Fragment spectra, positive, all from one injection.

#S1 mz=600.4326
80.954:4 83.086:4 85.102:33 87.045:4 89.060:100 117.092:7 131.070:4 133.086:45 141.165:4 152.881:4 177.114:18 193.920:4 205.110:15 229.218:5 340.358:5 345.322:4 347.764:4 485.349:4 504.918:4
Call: Ion C29H62NO11+, likely [M+NH4]+ of C29H58O11; structure open. A better scan would help confirm this. Elutes at 6.7 min.
Ranked candidates for C29H58O11 [M+NH4]+: CCCCCCCCCCCOCCOCCOCCOCCOCCOCCOCCOCCOCC(=O)O (in silico) 0.12; CCCCCCCCCCC(=O)OCCOCCOCCOCCOCCOCCOCCOCCOCCO (in silico) 0.03; other 0.85

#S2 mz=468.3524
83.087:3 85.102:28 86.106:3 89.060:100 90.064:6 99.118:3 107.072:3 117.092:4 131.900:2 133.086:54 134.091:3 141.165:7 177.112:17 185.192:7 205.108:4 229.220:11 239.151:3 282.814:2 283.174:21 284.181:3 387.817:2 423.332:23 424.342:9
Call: Losses from the precursor: CH3NO to 423.332. Fragments with one fitting formula: 141.165 C10H21+, 89.060 C4H9O2+, 85.102 C6H13+. Candidate ion formulas, none certain: C23H50NO8+, score 0.35. Elutes at 6.7 min.

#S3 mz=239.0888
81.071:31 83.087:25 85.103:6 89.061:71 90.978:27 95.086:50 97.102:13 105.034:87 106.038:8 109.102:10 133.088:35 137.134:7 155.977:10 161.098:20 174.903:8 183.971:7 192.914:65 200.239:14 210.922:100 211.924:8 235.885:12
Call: The ion is C10H16NaO5+. Another ion of the same compound would help confirm this. Elutes at 6.9 min.

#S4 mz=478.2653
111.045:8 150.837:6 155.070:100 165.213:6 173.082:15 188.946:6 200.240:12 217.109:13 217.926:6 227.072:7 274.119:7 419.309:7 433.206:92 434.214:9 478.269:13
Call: Losses from the precursor: C2H7N to 433.206. Candidate ion formulas, none certain: C26H40NO5S+, score 0.08. Elutes at 7.0 min.

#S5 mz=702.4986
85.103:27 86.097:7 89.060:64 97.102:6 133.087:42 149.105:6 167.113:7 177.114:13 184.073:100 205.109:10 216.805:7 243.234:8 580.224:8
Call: Fragments with one fitting formula: 89.060 C4H9O2+, 86.097 C5H12N+, 85.103 C6H13+. Elutes at 7.0 min.

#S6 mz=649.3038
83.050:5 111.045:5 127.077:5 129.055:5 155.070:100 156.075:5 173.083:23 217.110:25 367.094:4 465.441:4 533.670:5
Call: Peaks explained: 217.110 C10H17O5+, 173.083 C8H13O4+, 155.070 C8H11O3+, 127.077 C7H11O2+. Ion formula probably C30H49O15+. Elutes at 7.3 min.
Ranked candidates for C30H48O15 [M+H]+: O=C1CCCCC(=O)OCCOCCOC(=O)CCCCC(=O)OCCOCCOC(=O)CCCCC(=O)OCCOCCO1 (in silico) 0.22; other 0.78

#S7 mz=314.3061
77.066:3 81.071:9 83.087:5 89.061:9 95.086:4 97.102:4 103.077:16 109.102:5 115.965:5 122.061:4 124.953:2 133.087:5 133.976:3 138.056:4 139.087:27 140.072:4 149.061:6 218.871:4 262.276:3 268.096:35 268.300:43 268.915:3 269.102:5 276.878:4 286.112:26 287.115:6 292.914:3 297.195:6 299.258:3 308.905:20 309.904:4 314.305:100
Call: Losses from the precursor: CH2O2 to 268.300. Ion formula probably C19H40NO2+. The call may need more than this one scan. Elutes at 7.4 min.

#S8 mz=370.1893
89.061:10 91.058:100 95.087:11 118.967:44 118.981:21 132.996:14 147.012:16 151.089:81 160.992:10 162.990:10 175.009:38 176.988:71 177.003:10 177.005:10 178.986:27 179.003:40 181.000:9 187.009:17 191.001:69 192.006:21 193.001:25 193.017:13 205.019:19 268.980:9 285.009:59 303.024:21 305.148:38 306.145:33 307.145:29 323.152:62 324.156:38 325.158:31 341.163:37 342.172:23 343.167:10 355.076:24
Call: Fragments with one fitting formula: 95.087 C7H11+, 89.061 C4H9O2+. Elutes at 7.5 min.

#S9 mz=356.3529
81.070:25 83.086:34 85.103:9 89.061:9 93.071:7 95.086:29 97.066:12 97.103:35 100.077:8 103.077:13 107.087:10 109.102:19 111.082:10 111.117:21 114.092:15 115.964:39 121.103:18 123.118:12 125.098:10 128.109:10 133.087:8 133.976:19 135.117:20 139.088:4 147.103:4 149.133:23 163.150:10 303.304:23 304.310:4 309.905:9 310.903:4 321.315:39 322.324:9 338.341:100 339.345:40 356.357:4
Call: Losses from the precursor: H2O to 338.341, H2O + NH3 to 321.315. Ion C22H46NO2+, likely [M+H]+ of C22H45NO2; structure open. Class: Fatty Acyls. Elutes at 7.6 min.

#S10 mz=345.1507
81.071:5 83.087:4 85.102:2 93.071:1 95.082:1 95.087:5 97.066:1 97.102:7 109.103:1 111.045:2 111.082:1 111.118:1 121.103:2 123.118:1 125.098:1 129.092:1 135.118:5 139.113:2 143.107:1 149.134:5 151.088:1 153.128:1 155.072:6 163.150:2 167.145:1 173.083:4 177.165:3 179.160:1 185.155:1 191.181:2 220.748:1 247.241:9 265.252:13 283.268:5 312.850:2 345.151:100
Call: The ion is C14H26NaO8+. Another ion of the same compound would help confirm this. Elutes at 7.7 min.

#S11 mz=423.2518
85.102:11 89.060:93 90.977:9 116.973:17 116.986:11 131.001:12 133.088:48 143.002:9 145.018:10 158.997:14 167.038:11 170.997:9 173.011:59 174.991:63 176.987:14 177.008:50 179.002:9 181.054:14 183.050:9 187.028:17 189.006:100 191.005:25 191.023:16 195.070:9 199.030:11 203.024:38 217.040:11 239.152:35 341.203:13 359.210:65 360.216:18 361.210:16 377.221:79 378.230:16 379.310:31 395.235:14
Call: Losses from the precursor: CH3NO to 378.230. Fragments with one fitting formula: 89.060 C4H9O2+, 85.102 C6H13+. Elutes at 7.9 min.

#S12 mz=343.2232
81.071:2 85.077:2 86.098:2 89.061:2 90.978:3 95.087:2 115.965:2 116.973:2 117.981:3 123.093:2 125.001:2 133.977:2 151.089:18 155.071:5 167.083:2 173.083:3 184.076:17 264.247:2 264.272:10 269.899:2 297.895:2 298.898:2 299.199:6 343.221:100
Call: Fragments with one fitting formula: 123.093 C7H11N2+, 89.061 C4H9O2+, 86.098 C5H12N+. Elutes at 8.2 min.

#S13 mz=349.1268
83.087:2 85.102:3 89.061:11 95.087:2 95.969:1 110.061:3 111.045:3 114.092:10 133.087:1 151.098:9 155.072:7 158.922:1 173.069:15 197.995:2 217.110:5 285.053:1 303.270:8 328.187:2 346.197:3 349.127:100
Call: Fragments with one fitting formula: 95.087 C7H11+, 89.061 C4H9O2+, 85.102 C6H13+. Elutes at 8.2 min.

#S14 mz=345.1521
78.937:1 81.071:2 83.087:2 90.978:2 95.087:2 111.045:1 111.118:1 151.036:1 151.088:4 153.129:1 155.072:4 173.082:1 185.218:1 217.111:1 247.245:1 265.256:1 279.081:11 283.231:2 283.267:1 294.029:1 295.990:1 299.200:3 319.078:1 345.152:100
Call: The ion is C14H26NaO8+. Another ion of the same compound would help confirm this. Elutes at 8.3 min.

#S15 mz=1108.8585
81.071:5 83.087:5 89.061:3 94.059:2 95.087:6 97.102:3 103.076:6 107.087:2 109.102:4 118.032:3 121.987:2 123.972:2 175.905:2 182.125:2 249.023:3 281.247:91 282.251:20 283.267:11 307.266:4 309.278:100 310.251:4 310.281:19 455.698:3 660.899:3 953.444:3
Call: Fragments with one fitting formula: 95.087 C7H11+, 83.087 C6H11+. Elutes at 8.3 min.

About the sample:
MS platform: Q Exactive
Study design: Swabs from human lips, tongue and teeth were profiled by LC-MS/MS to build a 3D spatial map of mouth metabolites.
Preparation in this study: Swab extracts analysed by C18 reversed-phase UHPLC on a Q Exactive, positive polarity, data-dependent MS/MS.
Run type: standard
Method: C18 RP-UHPLC, Q Exactive, positive mode
Study: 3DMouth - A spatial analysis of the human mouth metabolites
